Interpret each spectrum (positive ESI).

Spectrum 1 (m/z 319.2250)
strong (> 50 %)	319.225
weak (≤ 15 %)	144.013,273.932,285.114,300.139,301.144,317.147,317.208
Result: Ion formula probably C20H31O3+. This scan alone may not settle the call. Retention 278 s.

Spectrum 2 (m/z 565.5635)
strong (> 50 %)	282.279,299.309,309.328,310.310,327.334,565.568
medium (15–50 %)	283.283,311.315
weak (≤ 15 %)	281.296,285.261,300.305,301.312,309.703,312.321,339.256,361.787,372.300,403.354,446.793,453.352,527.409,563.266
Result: [M+H]+ of C36H72N2O2; a weak lead is N-[2-(hexadecanoylamino)ethyl]octadecanamide, CCCCCCCCCCCCCCCCCC(=O)NCCNC(=O)CCCCCCCCCCCCCCC or something close to it. Estimated probability 0.52. Retention 340 s.
Structure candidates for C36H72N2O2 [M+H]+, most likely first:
- N-[2-(hexadecanoylamino)ethyl]octadecanamide, CCCCCCCCCCCCCCCCCC(=O)NCCNC(=O)CCCCCCCCCCCCCCC 40%
- other 60%
Assigned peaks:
- 281.296 C18H37N2+
- 282.279 C18H36NO+
- 285.261 C21H33+
- 299.309 C18H39N2O+
- 309.328 C20H41N2+
- 310.310 C20H40NO+
- 327.334 C20H43N2O+
- 565.568 precursor

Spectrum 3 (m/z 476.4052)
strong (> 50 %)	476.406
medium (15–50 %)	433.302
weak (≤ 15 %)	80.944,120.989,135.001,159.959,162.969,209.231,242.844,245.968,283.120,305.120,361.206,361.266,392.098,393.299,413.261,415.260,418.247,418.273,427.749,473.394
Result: Ion formula probably C28H55NNaO3+. This ion alone may not settle the call. Retention 354 s.

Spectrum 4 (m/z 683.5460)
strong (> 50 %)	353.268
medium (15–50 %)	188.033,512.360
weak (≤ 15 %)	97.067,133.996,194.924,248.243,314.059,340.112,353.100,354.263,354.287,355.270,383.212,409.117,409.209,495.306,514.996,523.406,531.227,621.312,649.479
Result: Ion formula probably C38H76NaO8+. This scan alone may not settle the call. Retention 313 s.

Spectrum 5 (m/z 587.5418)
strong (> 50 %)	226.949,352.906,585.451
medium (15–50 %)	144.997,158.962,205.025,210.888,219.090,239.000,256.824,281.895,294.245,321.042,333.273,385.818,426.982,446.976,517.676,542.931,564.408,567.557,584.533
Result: Ion formula probably C36H72N2NaO2+. This ion alone may not settle the call. Retention 447 s.

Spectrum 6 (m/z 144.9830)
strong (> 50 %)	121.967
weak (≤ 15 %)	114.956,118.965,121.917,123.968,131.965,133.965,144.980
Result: Likely inorganic or metal-containing ion. This scan alone may not settle the call. Estimated probability 0.71. Retention 446 s.

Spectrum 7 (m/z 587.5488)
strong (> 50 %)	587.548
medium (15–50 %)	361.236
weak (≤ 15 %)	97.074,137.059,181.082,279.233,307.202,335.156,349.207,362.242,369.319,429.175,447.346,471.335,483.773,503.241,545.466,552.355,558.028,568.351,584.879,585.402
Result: The ion is C36H72N2NaO2+. This ion alone may not settle the call. Retention 328 s.

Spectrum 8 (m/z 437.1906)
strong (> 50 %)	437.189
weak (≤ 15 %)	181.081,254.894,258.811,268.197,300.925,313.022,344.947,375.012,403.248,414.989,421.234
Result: Ion formula probably C24H30NaO6+. This ion alone may not settle the call. Retention 243 s.

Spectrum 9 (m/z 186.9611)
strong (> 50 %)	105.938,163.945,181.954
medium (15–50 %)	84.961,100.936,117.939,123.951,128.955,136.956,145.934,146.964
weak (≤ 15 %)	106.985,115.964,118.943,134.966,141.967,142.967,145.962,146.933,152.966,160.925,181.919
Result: Likely inorganic or metal-containing ion. This scan alone may not settle the call. Estimated probability 0.73. Retention 458 s.

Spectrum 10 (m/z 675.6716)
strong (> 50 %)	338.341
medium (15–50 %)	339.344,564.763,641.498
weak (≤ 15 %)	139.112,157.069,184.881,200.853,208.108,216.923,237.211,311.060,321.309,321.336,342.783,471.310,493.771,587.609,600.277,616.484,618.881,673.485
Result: The ion is C44H87N2O2+. This scan alone may not settle the call. Estimated probability 0.90. Retention 356 s.
Assigned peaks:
- 139.112 C9H15O+
- 338.341 C22H44NO+
- 587.609 C41H79O+ (loss of C3H8N2O)

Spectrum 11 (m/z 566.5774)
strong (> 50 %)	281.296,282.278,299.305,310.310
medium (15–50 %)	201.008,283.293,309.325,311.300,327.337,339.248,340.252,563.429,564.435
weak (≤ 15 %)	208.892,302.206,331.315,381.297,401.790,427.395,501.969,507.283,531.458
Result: Ion formula probably C36H73N2O2+. The selected precursor is its M+1 isotope peak. Estimated probability 0.65. Retention 336 s.

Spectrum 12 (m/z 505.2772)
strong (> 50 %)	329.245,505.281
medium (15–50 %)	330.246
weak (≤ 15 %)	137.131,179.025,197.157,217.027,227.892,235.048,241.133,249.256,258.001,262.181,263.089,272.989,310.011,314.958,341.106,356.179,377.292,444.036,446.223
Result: Ion formula probably C26H42NaO8+. Estimated probability 0.56. Retention 231 s.
Assigned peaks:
- 329.245 C20H34NaO2+ (loss of C6H8O6)
- 505.281 precursor

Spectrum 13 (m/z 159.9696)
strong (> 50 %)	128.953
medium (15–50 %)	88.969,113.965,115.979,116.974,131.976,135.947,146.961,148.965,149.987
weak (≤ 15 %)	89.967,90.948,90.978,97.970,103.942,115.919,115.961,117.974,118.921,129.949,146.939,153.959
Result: Likely inorganic or metal-containing ion. Estimated probability 0.80. Retention 457 s.

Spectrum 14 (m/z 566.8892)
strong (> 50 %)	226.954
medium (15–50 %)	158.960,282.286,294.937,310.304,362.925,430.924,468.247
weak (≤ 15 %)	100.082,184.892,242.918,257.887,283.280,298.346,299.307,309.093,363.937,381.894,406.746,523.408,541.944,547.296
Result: Likely inorganic or metal-containing ion. This scan alone may not settle the call. Estimated probability 0.78. Retention 449 s.

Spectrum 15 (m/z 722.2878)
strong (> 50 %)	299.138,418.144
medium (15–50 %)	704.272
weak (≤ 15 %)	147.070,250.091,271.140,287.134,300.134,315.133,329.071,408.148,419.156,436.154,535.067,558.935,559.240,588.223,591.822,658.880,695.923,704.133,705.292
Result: Neutral losses: H2O to 704.272. Ranked ion formulas (unconfirmed): C31H48NO18+, score 0.24. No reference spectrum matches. Retention 231 s.

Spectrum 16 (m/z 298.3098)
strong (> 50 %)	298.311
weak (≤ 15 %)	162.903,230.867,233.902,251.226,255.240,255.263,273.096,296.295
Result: Ion formula probably C19H40NO+. Retention 340 s.

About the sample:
Sample origin: Homo sapiens
Mass spectrometer: maXis
Preparation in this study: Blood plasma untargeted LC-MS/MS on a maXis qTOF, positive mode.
Time: 360 min after dosing
Treatment: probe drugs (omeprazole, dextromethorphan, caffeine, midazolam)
Material: blood plasma
Method: LC-MS/MS positive mode maXis
Clinical group: before antibiotics
Project: INN - Drug Metabolism Blood
Tags: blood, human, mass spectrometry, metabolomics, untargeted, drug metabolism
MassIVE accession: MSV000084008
